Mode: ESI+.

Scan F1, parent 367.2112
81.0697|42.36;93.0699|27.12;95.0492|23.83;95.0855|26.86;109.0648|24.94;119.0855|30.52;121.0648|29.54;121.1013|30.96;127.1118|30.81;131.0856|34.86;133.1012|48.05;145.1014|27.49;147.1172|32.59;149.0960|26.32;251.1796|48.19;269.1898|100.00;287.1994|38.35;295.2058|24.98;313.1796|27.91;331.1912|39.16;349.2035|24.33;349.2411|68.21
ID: Neutral losses: 2 H2O to 331.1912, 3 H2O to 313.1796. Fragments with one fitting formula: 149.0960 C10H13O+, 147.1172 C11H15+, 145.1014 C11H13+, 133.1012 C10H13+, 131.0856 C10H11+, 127.1118 C8H15O+, 121.1013 C9H13+, 121.0648 C8H9O+, 119.0855 C9H11+, 109.0648 C7H9O+, 95.0855 C7H11+, 95.0492 C6H7O+, 93.0699 C7H9+, 81.0697 C6H9+. No formula scored well. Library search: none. Retention 594 s.

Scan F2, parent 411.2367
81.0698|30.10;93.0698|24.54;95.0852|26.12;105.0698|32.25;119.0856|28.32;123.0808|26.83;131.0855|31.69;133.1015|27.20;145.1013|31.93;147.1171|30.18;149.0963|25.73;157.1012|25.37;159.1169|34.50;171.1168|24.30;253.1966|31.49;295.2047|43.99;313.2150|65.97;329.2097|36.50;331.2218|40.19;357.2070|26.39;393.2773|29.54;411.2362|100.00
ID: Fragments with one fitting formula: 171.1168 C13H15+, 159.1169 C12H15+, 157.1012 C12H13+, 149.0963 C10H13O+, 147.1171 C11H15+, 145.1013 C11H13+, 133.1015 C10H13+, 131.0855 C10H11+, 123.0808 C8H11O+, 119.0856 C9H11+, 105.0698 C8H9+, 95.0852 C7H11+, 93.0698 C7H9+, 81.0698 C6H9+. No formula scored well. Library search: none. Retention 593 s.

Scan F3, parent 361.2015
81.0699|16.63 <C6H9+>;105.0700|10.38 <C8H9+>;145.1013|10.91 <C11H13+>;147.1168|56.31 <C11H15+>;178.0867|10.67;267.1738|10.72 <C19H23O+ loss of C2H6O4>;268.1812|14.85 <C19H24O+•>;271.1079|11.48;273.1233|23.31;279.1112|12.74;279.1741|13.32 <C20H23O+ loss of CH6O4>;283.1070|22.98;297.1232|10.78;297.1850|21.25 <C20H25O2+ loss of CH2O2 + H2O>;301.1177|33.24;307.1684|10.10 <C21H23O2+ loss of 3 H2O>;325.1174|44.39;325.1782|17.45;333.1428|11.81;343.1271|20.06;343.1900|51.64 <C21H27O4+ loss of H2O>;361.1998|100.00 <C21H29O5+ precursor>
ID: Ion formula probably C21H29O5+. Retention 593 s.
Ranked candidates for C21H28O5 [M+H]+: Roxibolone, CC12C=C(C(=O)O)C(=O)C=C1CCC1C2C(O)CC2(C)C1CCC2(C)O (0.14); 21-hydroxy-3,20-dioxopregn-4-en-19-oic acid, CC12CCC3C(CCC4=CC(=O)CCC43C(=O)O)C1CCC2C(=O)CO (0.06); not listed (0.80)

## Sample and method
Organism or sample type: Homo sapiens
Sample: method: LC-MS/MS positive, data-dependent MS2 setting IE1; material: meconium
Data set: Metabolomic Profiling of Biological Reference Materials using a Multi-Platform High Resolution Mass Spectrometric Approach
